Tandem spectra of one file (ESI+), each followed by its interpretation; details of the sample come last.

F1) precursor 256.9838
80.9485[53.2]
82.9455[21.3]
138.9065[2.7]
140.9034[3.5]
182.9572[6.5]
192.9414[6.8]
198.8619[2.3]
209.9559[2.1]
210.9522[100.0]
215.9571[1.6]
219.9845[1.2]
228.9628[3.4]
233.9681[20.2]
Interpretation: Reads as inorganic or metal-containing ion. Estimated probability 0.80. Retention time: 48 s.

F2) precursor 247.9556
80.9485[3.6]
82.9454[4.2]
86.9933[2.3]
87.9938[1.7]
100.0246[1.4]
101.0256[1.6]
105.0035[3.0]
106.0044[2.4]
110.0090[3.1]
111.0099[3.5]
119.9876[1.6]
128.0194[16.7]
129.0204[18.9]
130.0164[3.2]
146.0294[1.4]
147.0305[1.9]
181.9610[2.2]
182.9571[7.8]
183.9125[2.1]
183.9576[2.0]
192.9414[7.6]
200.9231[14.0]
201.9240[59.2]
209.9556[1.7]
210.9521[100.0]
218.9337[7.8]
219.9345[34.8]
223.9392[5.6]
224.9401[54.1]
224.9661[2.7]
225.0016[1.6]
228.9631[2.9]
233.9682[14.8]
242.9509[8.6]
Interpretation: Reads as inorganic or metal-containing ion. Estimated probability 0.80. Retention time: 49 s.

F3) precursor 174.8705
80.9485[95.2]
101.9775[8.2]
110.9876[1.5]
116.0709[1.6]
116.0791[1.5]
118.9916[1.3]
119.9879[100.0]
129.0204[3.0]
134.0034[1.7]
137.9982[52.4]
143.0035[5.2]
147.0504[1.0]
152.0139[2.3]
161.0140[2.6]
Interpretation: Reads as inorganic or metal-containing ion. Estimated probability 0.80. Retention time: 52 s.

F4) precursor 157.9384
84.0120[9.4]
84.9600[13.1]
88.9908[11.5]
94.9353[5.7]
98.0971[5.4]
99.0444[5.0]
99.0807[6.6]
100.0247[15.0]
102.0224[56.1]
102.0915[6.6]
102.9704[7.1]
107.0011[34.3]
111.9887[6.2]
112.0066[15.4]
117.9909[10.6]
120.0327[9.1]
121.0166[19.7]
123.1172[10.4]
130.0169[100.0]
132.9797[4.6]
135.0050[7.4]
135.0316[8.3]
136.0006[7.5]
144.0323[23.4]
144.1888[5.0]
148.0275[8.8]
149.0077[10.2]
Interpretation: Reads as inorganic or metal-containing ion. A better scan would help confirm this. Estimated probability 0.77. Retention time: 52 s.

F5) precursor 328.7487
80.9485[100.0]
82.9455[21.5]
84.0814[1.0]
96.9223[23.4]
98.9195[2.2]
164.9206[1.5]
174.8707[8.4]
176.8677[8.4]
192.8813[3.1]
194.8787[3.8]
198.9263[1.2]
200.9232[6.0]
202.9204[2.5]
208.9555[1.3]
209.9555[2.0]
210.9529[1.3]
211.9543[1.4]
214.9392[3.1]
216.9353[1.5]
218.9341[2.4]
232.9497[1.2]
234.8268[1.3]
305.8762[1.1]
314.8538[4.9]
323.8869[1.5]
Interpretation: Reads as inorganic or metal-containing ion. Estimated probability 0.80. Retention time: 53 s.

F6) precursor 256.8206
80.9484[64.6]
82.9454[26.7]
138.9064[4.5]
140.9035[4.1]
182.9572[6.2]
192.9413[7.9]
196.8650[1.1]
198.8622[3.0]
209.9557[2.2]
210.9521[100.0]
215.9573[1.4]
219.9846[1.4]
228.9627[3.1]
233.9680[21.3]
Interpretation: Reads as inorganic or metal-containing ion. Estimated probability 0.80. Retention time: 53 s.

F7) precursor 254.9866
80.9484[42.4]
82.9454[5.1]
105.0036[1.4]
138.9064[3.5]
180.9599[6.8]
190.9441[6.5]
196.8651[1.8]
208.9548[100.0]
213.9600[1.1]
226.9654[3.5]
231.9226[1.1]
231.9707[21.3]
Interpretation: Reads as inorganic or metal-containing ion. Estimated probability 0.80. Retention time: 53 s.

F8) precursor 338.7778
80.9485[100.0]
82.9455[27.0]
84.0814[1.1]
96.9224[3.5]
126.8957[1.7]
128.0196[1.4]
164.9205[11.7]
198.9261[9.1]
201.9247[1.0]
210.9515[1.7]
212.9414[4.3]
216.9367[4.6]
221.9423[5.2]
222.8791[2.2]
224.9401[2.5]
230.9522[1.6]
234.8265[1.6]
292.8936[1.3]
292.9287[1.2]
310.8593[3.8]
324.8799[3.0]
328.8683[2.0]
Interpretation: Reads as inorganic or metal-containing ion. Estimated probability 0.80. Retention time: 54 s.

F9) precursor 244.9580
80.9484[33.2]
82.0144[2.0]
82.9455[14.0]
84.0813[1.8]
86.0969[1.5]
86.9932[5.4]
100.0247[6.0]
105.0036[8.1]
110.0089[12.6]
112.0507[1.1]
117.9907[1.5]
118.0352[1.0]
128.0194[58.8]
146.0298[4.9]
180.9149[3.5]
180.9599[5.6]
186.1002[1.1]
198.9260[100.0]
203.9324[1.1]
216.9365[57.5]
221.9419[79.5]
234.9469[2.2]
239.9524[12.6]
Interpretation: Reads as inorganic or metal-containing ion. Estimated probability 0.80. Retention time: 54 s.

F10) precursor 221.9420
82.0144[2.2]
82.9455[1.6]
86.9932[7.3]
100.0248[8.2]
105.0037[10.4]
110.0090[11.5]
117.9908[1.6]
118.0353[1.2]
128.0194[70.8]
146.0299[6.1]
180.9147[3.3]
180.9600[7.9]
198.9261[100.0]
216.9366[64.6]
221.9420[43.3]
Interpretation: Reads as metal adduct ion. Estimated probability 0.58. Retention time: 55 s.

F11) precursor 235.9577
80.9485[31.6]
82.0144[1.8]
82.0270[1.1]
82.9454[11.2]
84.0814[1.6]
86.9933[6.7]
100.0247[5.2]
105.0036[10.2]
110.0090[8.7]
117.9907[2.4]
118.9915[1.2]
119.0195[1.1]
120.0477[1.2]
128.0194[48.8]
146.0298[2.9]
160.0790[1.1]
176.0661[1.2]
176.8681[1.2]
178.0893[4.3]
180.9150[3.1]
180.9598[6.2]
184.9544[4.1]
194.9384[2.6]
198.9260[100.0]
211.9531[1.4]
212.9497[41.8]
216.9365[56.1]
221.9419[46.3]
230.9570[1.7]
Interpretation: Reads as inorganic or metal-containing ion. Estimated probability 0.80. Retention time: 55 s.

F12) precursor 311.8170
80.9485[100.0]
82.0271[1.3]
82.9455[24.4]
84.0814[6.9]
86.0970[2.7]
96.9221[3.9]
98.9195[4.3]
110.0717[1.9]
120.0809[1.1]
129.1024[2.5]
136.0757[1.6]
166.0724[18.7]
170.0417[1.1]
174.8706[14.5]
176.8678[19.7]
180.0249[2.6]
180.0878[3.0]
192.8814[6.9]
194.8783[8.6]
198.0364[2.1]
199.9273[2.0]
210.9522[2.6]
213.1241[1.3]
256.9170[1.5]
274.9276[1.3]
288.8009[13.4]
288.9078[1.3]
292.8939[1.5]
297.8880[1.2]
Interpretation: Reads as inorganic or metal-containing ion. Estimated probability 0.80. Retention time: 55 s.

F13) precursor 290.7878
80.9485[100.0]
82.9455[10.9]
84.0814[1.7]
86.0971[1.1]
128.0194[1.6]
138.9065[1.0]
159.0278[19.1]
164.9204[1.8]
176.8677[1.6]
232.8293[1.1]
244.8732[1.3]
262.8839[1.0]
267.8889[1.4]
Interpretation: Reads as inorganic or metal-containing ion. Estimated probability 0.80. Retention time: 56 s.

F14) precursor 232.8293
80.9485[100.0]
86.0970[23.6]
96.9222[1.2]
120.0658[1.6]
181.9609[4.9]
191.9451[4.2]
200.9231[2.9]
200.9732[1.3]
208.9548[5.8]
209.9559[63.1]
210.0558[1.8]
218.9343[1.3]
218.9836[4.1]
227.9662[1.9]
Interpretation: Reads as inorganic or metal-containing ion. Estimated probability 0.80. Retention time: 56 s.

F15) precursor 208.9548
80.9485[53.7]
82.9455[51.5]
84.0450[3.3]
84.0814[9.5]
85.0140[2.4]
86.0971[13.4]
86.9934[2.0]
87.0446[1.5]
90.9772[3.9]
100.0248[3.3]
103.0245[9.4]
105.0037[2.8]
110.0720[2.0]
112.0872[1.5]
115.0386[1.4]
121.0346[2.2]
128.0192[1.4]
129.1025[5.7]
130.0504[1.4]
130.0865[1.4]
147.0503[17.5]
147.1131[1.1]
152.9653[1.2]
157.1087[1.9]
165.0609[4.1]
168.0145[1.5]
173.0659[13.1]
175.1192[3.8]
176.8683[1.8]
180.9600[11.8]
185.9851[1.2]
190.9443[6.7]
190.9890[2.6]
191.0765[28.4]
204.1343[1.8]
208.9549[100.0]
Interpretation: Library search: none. No formula scored well. Neutral losses: H2O to 190.9443, CO to 180.9600. Retention time: 56 s.

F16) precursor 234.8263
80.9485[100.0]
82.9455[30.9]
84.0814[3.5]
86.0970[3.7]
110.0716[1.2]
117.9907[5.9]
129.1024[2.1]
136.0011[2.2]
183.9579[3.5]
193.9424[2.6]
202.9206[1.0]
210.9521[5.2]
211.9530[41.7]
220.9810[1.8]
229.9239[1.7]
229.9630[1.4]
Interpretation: Reads as inorganic or metal-containing ion. Estimated probability 0.80. Retention time: 57 s.

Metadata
Study organism: Lingulodinium
Instrument: Q Exactive
Run details: method: positive mode; material: seawater dissolved organic matter (PPL extracted); setting: coastal pier, red tide bloom
Dataset: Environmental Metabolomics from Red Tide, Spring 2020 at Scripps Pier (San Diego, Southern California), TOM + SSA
